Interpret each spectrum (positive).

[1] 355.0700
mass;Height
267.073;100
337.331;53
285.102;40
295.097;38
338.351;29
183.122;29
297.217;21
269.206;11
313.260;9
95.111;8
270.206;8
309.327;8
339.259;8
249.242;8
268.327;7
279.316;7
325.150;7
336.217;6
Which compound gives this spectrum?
Likely siloxane background ion. This scan alone may not settle the call. Confidence 0.93. RT 82.0 min.

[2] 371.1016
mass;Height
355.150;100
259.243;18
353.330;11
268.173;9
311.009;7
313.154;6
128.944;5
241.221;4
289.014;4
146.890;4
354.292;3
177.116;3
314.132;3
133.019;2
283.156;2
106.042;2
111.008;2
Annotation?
Likely siloxane background ion. This scan alone may not settle the call. Confidence 0.93. RT 81.1 min.

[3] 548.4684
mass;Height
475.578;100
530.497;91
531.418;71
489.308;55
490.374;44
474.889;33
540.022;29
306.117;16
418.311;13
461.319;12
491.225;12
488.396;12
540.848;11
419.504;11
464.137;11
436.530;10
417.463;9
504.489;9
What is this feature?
Ion formula probably C34H62NO4+. This scan alone may not settle the call. Some main peaks are unassigned, so the spectrum may be mixed. RT 79.8 min.

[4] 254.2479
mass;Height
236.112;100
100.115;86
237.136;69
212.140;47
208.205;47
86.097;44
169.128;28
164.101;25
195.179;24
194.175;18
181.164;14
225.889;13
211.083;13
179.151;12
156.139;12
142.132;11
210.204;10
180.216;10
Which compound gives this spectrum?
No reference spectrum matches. Formula: undetermined. Fragments with one fitting formula: 86.097 C5H12N+. Often a marker: 86.097 (leucine or isoleucine immonium); isomers are possible. RT 82.6 min.

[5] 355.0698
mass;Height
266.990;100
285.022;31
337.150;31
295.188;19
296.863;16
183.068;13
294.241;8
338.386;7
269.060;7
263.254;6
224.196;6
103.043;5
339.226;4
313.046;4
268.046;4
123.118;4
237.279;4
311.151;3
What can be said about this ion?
Likely siloxane background ion. This scan alone may not settle the call. Confidence 0.93. RT 84.3 min.

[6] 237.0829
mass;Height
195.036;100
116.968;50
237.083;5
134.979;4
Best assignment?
Reads as calcium adduct ion (CaC8H21O3S+). Confidence 0.93. RT 79.9 min.

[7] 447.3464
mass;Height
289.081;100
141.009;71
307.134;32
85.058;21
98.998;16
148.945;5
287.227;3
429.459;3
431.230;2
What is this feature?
Ion formula probably C28H47O4+. This scan alone may not settle the call. Some main peaks are unassigned, so the spectrum may be mixed. RT 79.2 min.

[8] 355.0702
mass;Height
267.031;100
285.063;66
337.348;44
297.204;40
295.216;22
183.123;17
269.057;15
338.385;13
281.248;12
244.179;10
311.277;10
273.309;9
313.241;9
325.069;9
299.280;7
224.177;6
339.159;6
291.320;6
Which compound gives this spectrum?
Likely siloxane background ion. This scan alone may not settle the call. Confidence 0.93. RT 83.4 min.

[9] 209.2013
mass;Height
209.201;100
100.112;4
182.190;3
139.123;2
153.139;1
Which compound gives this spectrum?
Ion C13H25N2+, likely [M+H]+ of C13H24N2; structure open. Confidence 0.82. RT 80.8 min.
Annotated peaks: 100.112 C6H14N+ | 139.123 C8H15N2+ loss of C5H10 | 153.139 C9H17N2+ loss of C4H8 | 182.190 C12H24N+ loss of HCN | 209.201 C13H25N2+ precursor

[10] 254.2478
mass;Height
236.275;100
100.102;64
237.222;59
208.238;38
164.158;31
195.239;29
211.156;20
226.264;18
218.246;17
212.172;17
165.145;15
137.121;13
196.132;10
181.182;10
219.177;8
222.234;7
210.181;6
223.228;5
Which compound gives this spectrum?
Ion formula probably C16H32NO+. Some main peaks are unassigned, so the spectrum may be mixed. RT 80.5 min.

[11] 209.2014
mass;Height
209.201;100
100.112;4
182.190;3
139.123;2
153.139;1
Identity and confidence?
Ion C13H25N2+, likely [M+H]+ of C13H24N2; structure open. Confidence 0.82. RT 79.8 min.
Annotated peaks: 100.112 C6H14N+ | 139.123 C8H15N2+ loss of C5H10 | 153.139 C9H17N2+ loss of C4H8 | 182.190 C12H24N+ loss of HCN | 209.201 C13H25N2+ precursor

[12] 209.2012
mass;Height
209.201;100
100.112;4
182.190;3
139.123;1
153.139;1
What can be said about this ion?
Ion C13H25N2+, likely [M+H]+ of C13H24N2; structure open. Confidence 0.82. RT 84.0 min.
Annotated peaks: 100.112 C6H14N+ | 139.123 C8H15N2+ loss of C5H10 | 153.139 C9H17N2+ loss of C4H8 | 182.190 C12H24N+ loss of HCN | 209.201 C13H25N2+ precursor

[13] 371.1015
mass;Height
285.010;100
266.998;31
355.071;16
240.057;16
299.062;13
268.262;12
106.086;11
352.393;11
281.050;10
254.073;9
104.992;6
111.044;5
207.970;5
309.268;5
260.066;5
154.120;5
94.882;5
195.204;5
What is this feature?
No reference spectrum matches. Formula: undetermined. Fragments with one fitting formula: 111.044 C6H7O2+, 106.086 C4H12NO2+. RT 83.2 min.

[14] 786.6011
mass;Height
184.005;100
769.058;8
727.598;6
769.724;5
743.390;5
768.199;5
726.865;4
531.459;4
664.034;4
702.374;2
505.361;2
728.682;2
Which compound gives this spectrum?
Ion formula probably C44H85NO8P+. This scan alone may not settle the call. Some main peaks are unassigned, so the spectrum may be mixed. RT 82.4 min.

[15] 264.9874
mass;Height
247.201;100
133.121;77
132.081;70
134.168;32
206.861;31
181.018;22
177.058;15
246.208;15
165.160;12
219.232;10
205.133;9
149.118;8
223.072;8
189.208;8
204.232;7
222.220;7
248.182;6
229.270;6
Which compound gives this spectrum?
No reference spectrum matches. Formula: undetermined. RT 81.8 min.

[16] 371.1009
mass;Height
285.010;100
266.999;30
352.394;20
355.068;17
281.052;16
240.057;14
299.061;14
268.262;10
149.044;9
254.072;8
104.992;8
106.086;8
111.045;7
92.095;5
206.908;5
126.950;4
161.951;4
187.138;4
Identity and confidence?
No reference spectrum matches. Formula: undetermined. Fragments with one fitting formula: 149.044 C5H9O5+, 106.086 C4H12NO2+. RT 82.1 min.

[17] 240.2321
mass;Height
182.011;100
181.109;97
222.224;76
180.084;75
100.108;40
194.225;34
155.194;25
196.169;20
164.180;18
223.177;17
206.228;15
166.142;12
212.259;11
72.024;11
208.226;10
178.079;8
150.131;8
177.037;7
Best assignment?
Ion formula probably C15H30NO+. Some main peaks are unassigned, so the spectrum may be mixed. RT 79.5 min.

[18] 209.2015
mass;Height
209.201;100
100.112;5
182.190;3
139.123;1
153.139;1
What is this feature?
Ion C13H25N2+, likely [M+H]+ of C13H24N2; structure open. Confidence 0.82. RT 81.9 min.
Annotated peaks: 100.112 C6H14N+ | 139.123 C8H15N2+ loss of C5H10 | 153.139 C9H17N2+ loss of C4H8 | 182.190 C12H24N+ loss of HCN | 209.201 C13H25N2+ precursor

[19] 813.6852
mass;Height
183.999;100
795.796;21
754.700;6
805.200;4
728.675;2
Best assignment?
Ion formula probably C47H94N2O6P+. RT 80.9 min.

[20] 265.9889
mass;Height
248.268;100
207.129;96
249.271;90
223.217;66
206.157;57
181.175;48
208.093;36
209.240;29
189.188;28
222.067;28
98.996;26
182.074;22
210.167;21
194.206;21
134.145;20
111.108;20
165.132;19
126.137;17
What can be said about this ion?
Likely inorganic or metal-containing ion. This scan alone may not settle the call. Confidence 0.78. RT 81.8 min.

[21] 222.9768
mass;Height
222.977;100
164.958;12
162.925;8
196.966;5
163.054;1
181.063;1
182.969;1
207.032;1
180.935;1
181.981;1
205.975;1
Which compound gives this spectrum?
Likely inorganic or metal-containing ion. Confidence 0.80. RT 82.4 min.

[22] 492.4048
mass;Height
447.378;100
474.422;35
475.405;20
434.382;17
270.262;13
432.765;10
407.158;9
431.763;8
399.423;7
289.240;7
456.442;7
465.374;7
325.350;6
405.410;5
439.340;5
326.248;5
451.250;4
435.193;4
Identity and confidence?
Ion formula probably C30H54NO4+. Some main peaks are unassigned, so the spectrum may be mixed. RT 80.1 min.

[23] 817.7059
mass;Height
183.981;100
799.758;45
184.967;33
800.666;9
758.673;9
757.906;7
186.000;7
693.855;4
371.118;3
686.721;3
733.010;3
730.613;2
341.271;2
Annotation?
Ion formula probably C47H96N2O6P+. The selected precursor is its M+2 isotope peak. RT 83.8 min.

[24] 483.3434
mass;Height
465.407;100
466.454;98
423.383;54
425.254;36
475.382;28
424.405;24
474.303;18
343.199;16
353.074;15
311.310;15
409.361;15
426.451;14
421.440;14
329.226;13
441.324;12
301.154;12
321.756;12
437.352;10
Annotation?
Ion formula probably C29H48NaO4+. Another ion of the same compound would help confirm this. RT 83.1 min.

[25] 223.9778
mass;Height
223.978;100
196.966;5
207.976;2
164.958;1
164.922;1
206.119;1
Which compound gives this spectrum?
Likely inorganic or metal-containing ion. Confidence 0.80. RT 82.3 min.

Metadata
Source: Homo sapiens
MS platform: LTQ Orbitrap Velos
Preparation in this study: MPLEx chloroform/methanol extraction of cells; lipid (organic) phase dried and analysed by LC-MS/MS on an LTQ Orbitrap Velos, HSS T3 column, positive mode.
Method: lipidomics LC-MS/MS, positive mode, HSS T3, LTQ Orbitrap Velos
Time: 48 h
Treatment: mock infection (no virus)
Material: primary lung fibroblasts
Project: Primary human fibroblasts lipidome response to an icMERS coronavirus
